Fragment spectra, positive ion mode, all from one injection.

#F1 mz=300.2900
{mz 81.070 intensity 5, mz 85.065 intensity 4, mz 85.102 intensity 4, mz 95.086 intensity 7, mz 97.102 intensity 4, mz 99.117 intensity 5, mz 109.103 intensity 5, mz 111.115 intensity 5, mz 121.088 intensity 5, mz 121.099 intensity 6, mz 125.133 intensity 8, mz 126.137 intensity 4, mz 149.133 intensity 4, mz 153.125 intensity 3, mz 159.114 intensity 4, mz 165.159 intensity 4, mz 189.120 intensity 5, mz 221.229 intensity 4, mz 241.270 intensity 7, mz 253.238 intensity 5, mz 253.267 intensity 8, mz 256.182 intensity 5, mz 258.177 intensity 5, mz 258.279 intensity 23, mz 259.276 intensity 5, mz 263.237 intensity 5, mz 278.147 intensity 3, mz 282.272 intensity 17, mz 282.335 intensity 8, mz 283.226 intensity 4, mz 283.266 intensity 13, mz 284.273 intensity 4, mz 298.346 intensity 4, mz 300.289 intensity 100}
Losses from the precursor: C2H2O to 258.279. Fragments: 258.279 C16H36NO+, 99.117 C7H15+, 85.065 C5H9O+, 81.070 C6H9+. The ion is C18H38NO2+. It comes off at 402 s.

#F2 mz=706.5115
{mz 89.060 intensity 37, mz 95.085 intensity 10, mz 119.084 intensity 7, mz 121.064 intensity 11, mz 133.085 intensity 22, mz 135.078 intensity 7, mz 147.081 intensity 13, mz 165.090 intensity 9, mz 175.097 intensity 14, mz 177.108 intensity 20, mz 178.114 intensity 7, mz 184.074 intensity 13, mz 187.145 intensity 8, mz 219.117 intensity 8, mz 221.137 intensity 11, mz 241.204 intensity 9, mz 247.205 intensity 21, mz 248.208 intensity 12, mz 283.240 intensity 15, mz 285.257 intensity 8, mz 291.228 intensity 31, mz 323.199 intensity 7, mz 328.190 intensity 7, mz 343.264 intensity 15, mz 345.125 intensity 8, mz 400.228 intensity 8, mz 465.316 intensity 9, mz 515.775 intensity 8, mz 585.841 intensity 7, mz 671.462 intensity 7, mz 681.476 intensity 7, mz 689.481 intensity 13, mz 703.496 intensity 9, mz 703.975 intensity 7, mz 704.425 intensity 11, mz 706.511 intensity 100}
Losses from the precursor: NH3 to 689.481. Small ions: 95.085 C7H11+, 89.060 C4H9O2+. Often a marker: 89.060 (polyethylene glycol unit); isomers are possible. It comes off at 407 s.

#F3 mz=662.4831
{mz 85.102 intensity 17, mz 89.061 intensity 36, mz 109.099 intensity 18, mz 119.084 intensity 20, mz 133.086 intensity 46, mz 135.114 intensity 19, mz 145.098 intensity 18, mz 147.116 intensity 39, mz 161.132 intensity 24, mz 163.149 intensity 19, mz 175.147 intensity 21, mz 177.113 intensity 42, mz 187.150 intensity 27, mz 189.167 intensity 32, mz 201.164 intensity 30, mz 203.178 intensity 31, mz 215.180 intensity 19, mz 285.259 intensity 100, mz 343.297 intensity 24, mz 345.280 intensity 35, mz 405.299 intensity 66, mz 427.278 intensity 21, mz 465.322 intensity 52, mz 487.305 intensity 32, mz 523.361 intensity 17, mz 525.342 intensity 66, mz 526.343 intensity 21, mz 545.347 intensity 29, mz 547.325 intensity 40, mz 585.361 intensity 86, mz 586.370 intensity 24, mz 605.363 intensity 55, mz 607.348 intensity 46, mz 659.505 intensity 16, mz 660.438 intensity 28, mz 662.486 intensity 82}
Small ions: 161.132 C12H17+, 147.116 C11H15+, 85.102 C6H13+. It comes off at 408 s.

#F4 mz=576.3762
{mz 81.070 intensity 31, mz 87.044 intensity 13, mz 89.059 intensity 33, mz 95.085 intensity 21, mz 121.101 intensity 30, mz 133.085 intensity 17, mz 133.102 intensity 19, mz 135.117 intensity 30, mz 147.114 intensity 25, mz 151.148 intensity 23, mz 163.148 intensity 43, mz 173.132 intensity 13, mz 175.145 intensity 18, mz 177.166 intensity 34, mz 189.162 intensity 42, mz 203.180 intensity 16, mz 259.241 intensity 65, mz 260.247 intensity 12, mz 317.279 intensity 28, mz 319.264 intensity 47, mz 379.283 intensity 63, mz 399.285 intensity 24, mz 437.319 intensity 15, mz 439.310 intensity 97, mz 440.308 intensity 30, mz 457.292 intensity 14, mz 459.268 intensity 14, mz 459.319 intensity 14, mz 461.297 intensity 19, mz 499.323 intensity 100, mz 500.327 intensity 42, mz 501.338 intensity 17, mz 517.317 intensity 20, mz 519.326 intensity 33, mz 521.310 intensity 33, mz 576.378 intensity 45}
Fragment formulas: 499.323 C27H47O8+, 379.283 C23H39O4+, 319.264 C21H35O2+, 259.241 C19H31+, 163.148 C12H19+, 89.059 C4H9O2+. Tentative composition C29H54NO10+. It comes off at 403 s.

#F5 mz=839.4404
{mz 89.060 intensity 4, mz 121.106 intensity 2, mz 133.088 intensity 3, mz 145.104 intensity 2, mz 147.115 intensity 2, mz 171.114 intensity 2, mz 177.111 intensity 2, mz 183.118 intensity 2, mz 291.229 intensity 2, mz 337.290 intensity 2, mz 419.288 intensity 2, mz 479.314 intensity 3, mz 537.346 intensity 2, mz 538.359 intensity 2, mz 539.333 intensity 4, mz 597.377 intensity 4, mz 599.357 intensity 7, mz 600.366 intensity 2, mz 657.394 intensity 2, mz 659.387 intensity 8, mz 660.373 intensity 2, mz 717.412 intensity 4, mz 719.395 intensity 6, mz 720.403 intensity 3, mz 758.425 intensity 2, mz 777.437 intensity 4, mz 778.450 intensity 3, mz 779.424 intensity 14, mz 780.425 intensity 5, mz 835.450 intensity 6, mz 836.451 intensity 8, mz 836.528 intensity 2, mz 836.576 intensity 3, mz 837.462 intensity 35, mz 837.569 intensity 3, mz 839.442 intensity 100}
Tentative composition C41H68NaO16+. A better scan would help confirm this. It comes off at 407 s.

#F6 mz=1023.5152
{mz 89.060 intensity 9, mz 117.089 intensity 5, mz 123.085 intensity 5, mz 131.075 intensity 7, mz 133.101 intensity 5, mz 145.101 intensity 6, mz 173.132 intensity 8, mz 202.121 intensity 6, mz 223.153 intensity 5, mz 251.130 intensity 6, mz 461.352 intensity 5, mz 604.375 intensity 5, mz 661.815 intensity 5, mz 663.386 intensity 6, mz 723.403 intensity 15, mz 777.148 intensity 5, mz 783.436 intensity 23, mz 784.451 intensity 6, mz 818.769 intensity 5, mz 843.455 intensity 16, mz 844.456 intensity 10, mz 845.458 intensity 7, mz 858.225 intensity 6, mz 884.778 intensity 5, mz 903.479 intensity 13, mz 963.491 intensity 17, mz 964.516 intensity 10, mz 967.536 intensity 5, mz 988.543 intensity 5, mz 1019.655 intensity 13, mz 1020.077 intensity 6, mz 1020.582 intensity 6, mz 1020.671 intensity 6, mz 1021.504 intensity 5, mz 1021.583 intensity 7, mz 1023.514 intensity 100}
Losses from the precursor: C2H4O2 to 963.491. Tentative composition C50H80NaO20+. A better scan would help confirm this. It comes off at 407 s.

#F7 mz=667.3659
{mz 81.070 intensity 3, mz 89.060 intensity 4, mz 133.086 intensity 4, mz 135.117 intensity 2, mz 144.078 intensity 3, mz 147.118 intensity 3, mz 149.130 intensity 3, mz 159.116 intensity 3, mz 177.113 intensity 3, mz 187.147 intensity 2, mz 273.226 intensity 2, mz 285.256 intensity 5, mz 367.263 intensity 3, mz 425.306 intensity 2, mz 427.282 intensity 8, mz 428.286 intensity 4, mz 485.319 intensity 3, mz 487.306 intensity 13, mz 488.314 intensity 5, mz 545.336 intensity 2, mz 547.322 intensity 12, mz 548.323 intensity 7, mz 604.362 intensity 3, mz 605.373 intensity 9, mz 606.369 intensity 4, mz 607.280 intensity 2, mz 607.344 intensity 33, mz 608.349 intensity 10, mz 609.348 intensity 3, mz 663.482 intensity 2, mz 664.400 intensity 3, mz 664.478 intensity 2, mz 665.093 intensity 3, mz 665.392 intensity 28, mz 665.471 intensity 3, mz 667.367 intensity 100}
Losses from the precursor: C2H4O2 to 607.344. Small ions: 159.116 C12H15+, 89.060 C4H9O2+, 81.070 C6H9+. It comes off at 406 s.

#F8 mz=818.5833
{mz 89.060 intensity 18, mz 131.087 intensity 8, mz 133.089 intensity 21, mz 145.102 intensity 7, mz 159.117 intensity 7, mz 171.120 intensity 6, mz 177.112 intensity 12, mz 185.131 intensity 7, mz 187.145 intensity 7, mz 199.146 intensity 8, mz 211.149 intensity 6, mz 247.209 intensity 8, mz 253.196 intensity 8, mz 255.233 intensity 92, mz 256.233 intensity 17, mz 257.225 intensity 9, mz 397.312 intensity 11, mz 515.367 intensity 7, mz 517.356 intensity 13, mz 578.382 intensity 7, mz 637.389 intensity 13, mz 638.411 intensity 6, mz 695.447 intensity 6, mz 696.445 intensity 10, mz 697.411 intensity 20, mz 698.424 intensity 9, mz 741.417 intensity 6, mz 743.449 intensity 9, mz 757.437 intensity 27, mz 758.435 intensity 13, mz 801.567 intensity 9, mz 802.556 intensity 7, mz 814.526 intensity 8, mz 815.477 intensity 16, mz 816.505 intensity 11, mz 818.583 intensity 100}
Tentative composition C40H84NO15+. A better scan would help confirm this. It comes off at 409 s.

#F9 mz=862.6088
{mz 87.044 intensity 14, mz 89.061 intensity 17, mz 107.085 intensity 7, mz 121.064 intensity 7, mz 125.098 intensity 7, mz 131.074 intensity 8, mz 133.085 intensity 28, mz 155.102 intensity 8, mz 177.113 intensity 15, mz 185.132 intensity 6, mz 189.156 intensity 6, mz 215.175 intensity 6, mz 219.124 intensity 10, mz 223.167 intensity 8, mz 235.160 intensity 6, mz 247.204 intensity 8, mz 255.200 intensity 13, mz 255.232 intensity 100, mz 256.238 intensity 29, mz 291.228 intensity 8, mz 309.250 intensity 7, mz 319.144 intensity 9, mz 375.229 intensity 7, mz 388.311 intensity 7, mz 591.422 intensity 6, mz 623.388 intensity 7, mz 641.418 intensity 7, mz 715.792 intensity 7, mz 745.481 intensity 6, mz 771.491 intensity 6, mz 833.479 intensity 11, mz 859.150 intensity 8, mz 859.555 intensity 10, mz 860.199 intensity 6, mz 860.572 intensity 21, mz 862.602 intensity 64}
Likely CCCCCCCCCCCCCC(=O)OCCOCCOCCOCCOCCOCCOCCOCCOCCOCCOCCOCCOCCOCCO or a close isomer (C42H84O16, [M+NH4]+). Class: Fatty Acyls. A better scan would help confirm this. It comes off at 408 s.
Candidates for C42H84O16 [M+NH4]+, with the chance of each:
- 0.71 CCCCCCCCCCCCCC(=O)OCCOCCOCCOCCOCCOCCOCCOCCOCCOCCOCCOCCOCCOCCO
- 0.29 other

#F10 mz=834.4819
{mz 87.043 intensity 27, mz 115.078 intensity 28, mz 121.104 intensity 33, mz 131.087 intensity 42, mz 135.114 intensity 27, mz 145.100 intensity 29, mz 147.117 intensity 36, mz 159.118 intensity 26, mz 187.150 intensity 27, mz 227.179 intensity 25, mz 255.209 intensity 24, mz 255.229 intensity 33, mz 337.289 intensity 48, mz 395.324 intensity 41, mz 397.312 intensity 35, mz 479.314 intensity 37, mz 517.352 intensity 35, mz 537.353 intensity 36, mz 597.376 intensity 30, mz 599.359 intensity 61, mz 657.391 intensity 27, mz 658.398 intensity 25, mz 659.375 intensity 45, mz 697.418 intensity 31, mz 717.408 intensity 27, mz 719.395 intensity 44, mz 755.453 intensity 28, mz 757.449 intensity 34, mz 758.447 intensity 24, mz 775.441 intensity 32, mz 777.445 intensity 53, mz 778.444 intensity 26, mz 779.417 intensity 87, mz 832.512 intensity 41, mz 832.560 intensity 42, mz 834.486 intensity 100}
Tentative composition C41H72NO16+. This ion alone may not settle the call. It comes off at 408 s.

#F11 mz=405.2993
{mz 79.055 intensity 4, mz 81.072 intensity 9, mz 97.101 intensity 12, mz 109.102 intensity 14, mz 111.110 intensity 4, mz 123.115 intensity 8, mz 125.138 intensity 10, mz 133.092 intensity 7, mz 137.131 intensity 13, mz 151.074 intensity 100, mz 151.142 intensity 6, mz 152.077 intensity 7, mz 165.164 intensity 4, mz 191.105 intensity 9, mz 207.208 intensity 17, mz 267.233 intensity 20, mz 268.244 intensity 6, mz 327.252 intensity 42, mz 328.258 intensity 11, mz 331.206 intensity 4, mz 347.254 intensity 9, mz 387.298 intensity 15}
Losses from the precursor: C6H6 to 327.252. Tentative composition C25H41O4+. A better scan would help confirm this. Some main peaks are unassigned, so the spectrum may be mixed. It comes off at 409 s.

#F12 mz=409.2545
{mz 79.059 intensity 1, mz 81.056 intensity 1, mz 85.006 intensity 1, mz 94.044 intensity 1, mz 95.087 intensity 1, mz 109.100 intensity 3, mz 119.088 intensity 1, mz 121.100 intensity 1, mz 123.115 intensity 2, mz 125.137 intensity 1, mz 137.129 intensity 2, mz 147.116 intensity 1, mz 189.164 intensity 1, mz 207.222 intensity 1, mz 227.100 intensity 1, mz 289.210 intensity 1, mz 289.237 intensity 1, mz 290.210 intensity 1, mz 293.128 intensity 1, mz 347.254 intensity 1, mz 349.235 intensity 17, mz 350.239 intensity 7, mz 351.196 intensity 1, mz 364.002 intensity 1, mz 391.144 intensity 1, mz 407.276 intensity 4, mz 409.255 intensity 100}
Tentative composition C21H38NaO6+. A better scan would help confirm this. It comes off at 411 s.

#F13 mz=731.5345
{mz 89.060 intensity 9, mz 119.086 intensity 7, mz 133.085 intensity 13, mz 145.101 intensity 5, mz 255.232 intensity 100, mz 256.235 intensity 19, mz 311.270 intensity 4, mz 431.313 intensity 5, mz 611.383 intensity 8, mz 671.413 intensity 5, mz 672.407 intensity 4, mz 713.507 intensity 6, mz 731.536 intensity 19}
Small ions: 145.101 C11H13+, 119.086 C9H11+, 89.060 C4H9O2+. It comes off at 411 s.

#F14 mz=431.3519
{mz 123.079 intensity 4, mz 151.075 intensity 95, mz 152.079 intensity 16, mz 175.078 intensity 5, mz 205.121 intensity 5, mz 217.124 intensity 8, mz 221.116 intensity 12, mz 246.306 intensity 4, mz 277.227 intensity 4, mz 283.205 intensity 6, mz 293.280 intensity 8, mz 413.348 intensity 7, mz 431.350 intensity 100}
The ion is C28H47O3+. A better scan would help confirm this. It comes off at 405 s.

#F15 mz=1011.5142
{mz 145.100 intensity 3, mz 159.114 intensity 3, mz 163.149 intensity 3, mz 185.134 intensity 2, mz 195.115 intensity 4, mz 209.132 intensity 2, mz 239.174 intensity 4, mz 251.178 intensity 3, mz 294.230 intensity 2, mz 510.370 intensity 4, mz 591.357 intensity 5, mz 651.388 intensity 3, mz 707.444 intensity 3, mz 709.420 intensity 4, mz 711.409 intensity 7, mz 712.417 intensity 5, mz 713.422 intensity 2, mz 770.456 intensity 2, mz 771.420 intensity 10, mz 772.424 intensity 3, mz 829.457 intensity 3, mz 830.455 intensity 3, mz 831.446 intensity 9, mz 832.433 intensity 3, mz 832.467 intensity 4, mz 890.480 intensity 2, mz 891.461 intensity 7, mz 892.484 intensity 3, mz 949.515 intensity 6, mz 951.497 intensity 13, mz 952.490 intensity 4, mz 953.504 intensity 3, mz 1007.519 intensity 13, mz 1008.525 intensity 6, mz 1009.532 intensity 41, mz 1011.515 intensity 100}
Losses from the precursor: C6H12O6 to 831.446. Peaks explained: 951.497 C49H75O18+, 891.461 C43H71O19+, 831.446 C43H68NaO14+, 771.420 C32H67O20+. Tentative composition C49H80NaO20+. It comes off at 412 s.

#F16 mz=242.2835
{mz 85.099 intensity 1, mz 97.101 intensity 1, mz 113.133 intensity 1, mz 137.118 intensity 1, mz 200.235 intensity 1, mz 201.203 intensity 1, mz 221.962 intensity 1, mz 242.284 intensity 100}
Losses from the precursor: C3H6 to 200.235. Tentative composition C16H36N+. A better scan would help confirm this. It comes off at 403 s.

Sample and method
Species: Homo sapiens
Acquired on: maXis
Study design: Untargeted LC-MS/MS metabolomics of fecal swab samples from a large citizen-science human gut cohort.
Clinical group: healthy
Extract: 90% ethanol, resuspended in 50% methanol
Material: feces
Data set: AmericanGut3K dataset
Tags: Fecal
